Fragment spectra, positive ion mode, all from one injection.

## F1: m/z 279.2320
279.233 215 = C18H31O2+ (precursor); 173.133 123; 167.001 231; 149.024 495; 148.991 999;
137.133 100 = C10H17+ (loss of C8H14O2); 135.117 137 = C10H15+ (loss of C8H16O2); 131.086 74 = C10H11+ (loss of C8H20O2); 130.980 207; 123.117 154 = C9H15+ (loss of C9H16O2);
121.101 101 = C9H13+ (loss of C9H18O2); 109.101 266 = C8H13+ (loss of C10H18O2); 107.086 149 = C8H11+ (loss of C10H20O2); 95.086 820 = C7H11+ (loss of C11H20O2); 93.070 180 = C7H9+ (loss of C11H22O2);
88.969 163; 81.070 817 = C6H9+ (loss of C12H22O2); 79.054 80 = C6H7+
Ion formula C18H31O2+; adduct and structure open. Elutes at 7.1 min.

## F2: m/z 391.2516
167.001 518 = C4H7O5S+; 148.991 999 = C4H5O4S+; 130.980 133 = C4H3O3S+; 88.969 75 = C2HO2S+
C20H39O5S+; most likely C20H38O5S as [M+H]+. No structure assigned. Elutes at 7.1 min.
Ranked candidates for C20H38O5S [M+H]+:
- CCCCC(CC)COC(=O)CS(=O)CC(=O)OCC(CC)CCCC (in silico) (0.13)
- bis(2-ethylhexyl) 2-hydroxysulfanylbutanedioate, CCCCC(CC)COC(=O)CC(SO)C(=O)OCC(CC)CCCC (0.04)
- none of these (0.83)

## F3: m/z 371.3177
239.237 69 = C16H31O+ (loss of C6H12O3); 159.118 31; 145.101 46 = C11H13+; 131.086 53 = C10H11+; 123.117 47 = C9H15+;
121.101 39; 119.086 31; 115.076 235 = C6H11O2+; 109.102 103 = C8H13+; 107.086 45 = C8H11+;
97.101 50 = C7H13+; 97.065 999 = C6H9O+; 95.086 183 = C7H11+; 85.101 87 = C6H13+; 85.065 88 = C5H9O+;
83.086 49 = C6H11+; 81.070 104 = C6H9+; 79.055 52 = C6H7+
Best ion formula, uncertain: C22H43O4+. Another ion of the same compound would help confirm this. Elutes at 7.1 min.

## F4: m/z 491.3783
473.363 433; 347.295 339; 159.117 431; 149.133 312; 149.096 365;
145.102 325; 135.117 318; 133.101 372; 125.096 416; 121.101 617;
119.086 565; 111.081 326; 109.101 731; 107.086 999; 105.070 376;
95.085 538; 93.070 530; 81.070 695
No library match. Ranked ion formulas (unconfirmed): C27H55O5S+ 0.14. Fragments with one fitting formula: 159.117 C12H15+, 149.133 C11H17+, 149.096 C10H13O+, 145.102 C11H13+, 135.117 C10H15+, 133.101 C10H13+, 125.096 C8H13O+, 121.101 C9H13+, 119.086 C9H11+, 111.081 C7H11O+, 109.101 C8H13+, 107.086 C8H11+, 105.070 C8H9+, 95.085 C7H11+, 93.070 C7H9+, 81.070 C6H9+. Elutes at 7.1 min.

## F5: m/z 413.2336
413.234 999 = C20H38NaO5S+ (precursor); 301.109 461 = C12H22NaO5S+ (loss of C8H16); 242.095 328; 188.983 146 = C4H6NaO5S+; 173.133 39 = C13H17+;
147.116 40 = C11H15+; 133.101 47 = C10H13+; 129.970 38; 123.117 50 = C9H15+; 121.101 71 = C9H13+;
109.101 69 = C8H13+; 107.086 68 = C8H11+; 105.070 46 = C8H9+; 97.101 38 = C7H13+; 95.086 120 = C7H11+;
93.070 71 = C7H9+; 87.044 229 = C4H7O2+; 81.070 112 = C6H9+
Best ion formula, uncertain: C20H38NaO5S+. A better scan would help confirm this. Elutes at 7.1 min.

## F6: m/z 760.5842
760.588 22 = C42H83NO8P+ (precursor); 743.552 24; 329.306 36; 285.279 45 = C18H37O2+; 227.201 23;
215.128 22; 177.112 109; 133.086 414; 131.071 27; 117.091 91 = C6H13O2+;
107.086 23; 97.102 46 = C7H13+; 95.086 22; 89.060 999; 87.044 139 = C4H7O2+;
85.101 172 = C6H13+; 83.086 46 = C6H11+; 81.070 25
C42H83NO8P+; most likely C42H79O8P as [M+NH4]+. No structure assigned. A better scan would help confirm this. Elutes at 7.1 min.
Ranked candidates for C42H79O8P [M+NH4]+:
- CCCCCCCCC=CCCCCCCCC(=O)OCC(COP(=O)(O)OCCC)OC(=O)CCCCCCCC=CCCCCCCCC (0.11)
- CCCCCCCCCC=CCCCCCCCC(=O)OCC(COP(=O)(O)OC)OC(=O)CCCCCCCC=CCCCCCCCCC (0.06)
- none of these (0.83)

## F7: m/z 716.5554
699.526 43 = C36H75O12+ (loss of NH3); 329.305 26; 285.280 41 = C18H37O2+; 221.138 23; 177.112 127 = C8H17O4+;
133.086 424 = C6H13O3+; 131.070 22; 117.091 66 = C6H13O2+; 111.117 21; 97.101 56 = C7H13+;
89.060 999 = C4H9O2+; 87.044 104 = C4H7O2+; 85.101 168 = C6H13+; 83.086 38
Tentatively CCCCCCCCCCCCCCOCCOCCOCCOCCOCCOCCOCCOCCOCCOCCOCCO or a related isomer (C36H74O12, [M+NH4]+). Elutes at 7.2 min.
Ranked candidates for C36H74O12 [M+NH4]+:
- CCCCCCCCCCCCCCOCCOCCOCCOCCOCCOCCOCCOCCOCCOCCOCCO (0.53)
- none of these (0.47)

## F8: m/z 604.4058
569.367 358 = C31H53O9+ (loss of H2O + NH3); 443.264 297 = C23H39O8+ (loss of C8H19NO2); 441.322 843 = C25H45O6+ (loss of C6H13NO4); 413.290 287 = C23H41O6+ (loss of C8H17NO4); 399.275 462 = C22H39O6+;
371.243 306 = C20H35O6+; 359.171 267 = C17H27O8+; 285.242 234 = C17H33O3+; 227.128 627 = C12H19O4+; 217.144 323 = C11H21O4+;
213.112 999 = C11H17O4+; 189.112 269 = C9H17O4+; 185.081 296 = C9H13O4+; 175.097 390 = C8H15O4+; 125.096 719 = C8H13O+;
111.044 284 = C6H7O2+; 97.101 413 = C7H13+; 83.086 501 = C6H11+
C31H58NO10+; most likely C31H54O10 as [M+NH4]+. No structure assigned. A better scan would help confirm this. Elutes at 7.2 min.

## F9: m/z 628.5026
628.504 32 = C32H70NO10+ (precursor); 611.474 78 = C32H67O10+ (loss of NH3); 415.254 39; 329.306 35; 285.279 44 = C18H37O2+;
221.139 22; 177.112 144 = C8H17O4+; 133.086 482 = C6H13O3+; 131.070 23; 117.091 65 = C6H13O2+;
111.117 29; 99.117 21; 97.101 48 = C7H13+; 89.060 999 = C4H9O2+; 87.044 76 = C4H7O2+;
85.101 176 = C6H13+; 83.086 51 = C6H11+
Tentatively CCCCCCCCCCCCCCOCCOCCOCCOCCOCCOCCOCCOCCOCCO or a related isomer (C32H66O10, [M+NH4]+). Elutes at 7.2 min.

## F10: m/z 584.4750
567.447 98 = C30H63O9+ (loss of NH3); 371.228 48 = C16H35O9+; 329.305 30; 285.279 48 = C18H37O2+; 177.112 127 = C8H17O4+;
133.086 441 = C6H13O3+; 117.091 52 = C6H13O2+; 111.117 28; 97.101 45 = C7H13+; 89.060 999 = C4H9O2+;
87.044 62 = C4H7O2+; 85.101 180 = C6H13+; 83.086 39
Tentatively CCCCCCCCCCCCCCOCCOCCOCCOCCOCCOCCOCCOCCO or a related isomer (C30H62O9, [M+NH4]+). Elutes at 7.2 min.
Ranked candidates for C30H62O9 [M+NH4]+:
- CCCCCCCCCCCCCCOCCOCCOCCOCCOCCOCCOCCOCCO (0.65)
- none of these (0.35)

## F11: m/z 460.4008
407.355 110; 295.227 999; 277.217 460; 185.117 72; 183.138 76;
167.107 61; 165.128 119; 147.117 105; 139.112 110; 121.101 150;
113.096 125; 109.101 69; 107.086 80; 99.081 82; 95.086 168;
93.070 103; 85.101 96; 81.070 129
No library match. Ranked ion formulas (unconfirmed): C26H54NO5+ 0.39. Fragments with one fitting formula: 167.107 C10H15O2+, 165.128 C11H17O+, 147.117 C11H15+, 139.112 C9H15O+, 121.101 C9H13+, 113.096 C7H13O+, 109.101 C8H13+, 107.086 C8H11+, 99.081 C6H11O+, 95.086 C7H11+, 93.070 C7H9+, 85.101 C6H13+, 81.070 C6H9+. Elutes at 7.2 min.

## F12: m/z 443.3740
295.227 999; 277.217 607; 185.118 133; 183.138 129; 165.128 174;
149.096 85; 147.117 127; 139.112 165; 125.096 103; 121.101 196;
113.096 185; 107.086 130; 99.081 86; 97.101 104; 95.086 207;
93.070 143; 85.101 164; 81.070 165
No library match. Ranked ion formulas (unconfirmed): C26H51O5+ 0.49. Fragments with one fitting formula: 165.128 C11H17O+, 149.096 C10H13O+, 147.117 C11H15+, 139.112 C9H15O+, 125.096 C8H13O+, 121.101 C9H13+, 113.096 C7H13O+, 107.086 C8H11+, 99.081 C6H11O+, 97.101 C7H13+, 95.086 C7H11+, 93.070 C7H9+, 85.101 C6H13+, 81.070 C6H9+. Elutes at 7.3 min.

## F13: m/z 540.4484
523.421 132 = C28H59O8+ (loss of NH3); 329.306 33; 327.202 69 = C14H31O8+; 285.279 46 = C18H37O2+; 283.263 27;
221.139 21; 177.112 124; 133.086 456; 117.091 41 = C6H13O2+; 111.117 29;
97.101 45 = C7H13+; 89.060 999; 87.044 42 = C4H7O2+; 85.101 177 = C6H13+; 83.086 39
Tentatively CCCCCCCCCCCCCCOCCOCCOCCOCCOCCOCCOCCO or a related isomer (C28H58O8, [M+NH4]+). Class: Organooxygen compounds. Elutes at 7.3 min.
Ranked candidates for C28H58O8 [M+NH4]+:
- CCCCCCCCCCCCCCOCCOCCOCCOCCOCCOCCOCCO (0.53)
- none of these (0.47)

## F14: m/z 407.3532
295.227 999 = C18H31O3+ (loss of C8H16); 277.217 747 = C18H29O2+ (loss of C8H18O); 165.128 165 = C11H17O+; 151.112 128 = C10H15O+; 133.101 66 = C10H13+;
125.096 69 = C8H13O+; 121.101 80 = C9H13+; 113.096 65 = C7H13O+; 109.101 78 = C8H13+; 107.086 88 = C8H11+;
99.081 83 = C6H11O+; 97.101 72 = C7H13+; 95.086 105 = C7H11+; 95.049 85 = C6H7O+; 93.070 115 = C7H9+;
85.101 70 = C6H13+; 81.070 123 = C6H9+; 79.055 68 = C6H7+
Best ion formula, uncertain: C26H47O3+. Elutes at 7.3 min.
Ranked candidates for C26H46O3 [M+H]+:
- 2-ethylhexyl 9-(5-pentylfuran-2-yl)nonanoate, CCCCCc1ccc(CCCCCCCCC(=O)OCC(CC)CCCC)o1 (0.10)
- 2-ethylhexyl 8-(5-hexylfuran-2-yl)octanoate, CCCCCCc1ccc(CCCCCCCC(=O)OCC(CC)CCCC)o1 (0.07)
- none of these (0.83)

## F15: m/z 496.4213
479.395 215 = C26H55O7+ (loss of NH3); 329.305 23; 285.279 56; 283.263 62; 283.176 131 = C12H27O7+;
239.149 20; 195.122 20; 177.112 135; 133.086 468; 117.091 27;
111.117 27; 97.101 41 = C7H13+; 89.060 999; 87.044 30; 85.101 170 = C6H13+;
83.086 36
Tentatively 3,6,9,12,15,18-Hexaoxadotriacontan-1-ol, CCCCCCCCCCCCCCOCCOCCOCCOCCOCCOCCO or a related isomer (C26H54O7, [M+NH4]+). Elutes at 7.3 min.
Ranked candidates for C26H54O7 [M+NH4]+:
- 3,6,9,12,15,18-Hexaoxadotriacontan-1-ol, CCCCCCCCCCCCCCOCCOCCOCCOCCOCCOCCO (0.59)
- none of these (0.41)

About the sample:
Source given for the study: Homo sapiens
Mass spectrometer: Q Exactive
Study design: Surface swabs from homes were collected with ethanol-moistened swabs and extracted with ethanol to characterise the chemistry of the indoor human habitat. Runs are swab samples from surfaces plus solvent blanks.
Material: surface swab
Setting: house
Extract: ethanol
Data set: Homechem LCMS data
Repository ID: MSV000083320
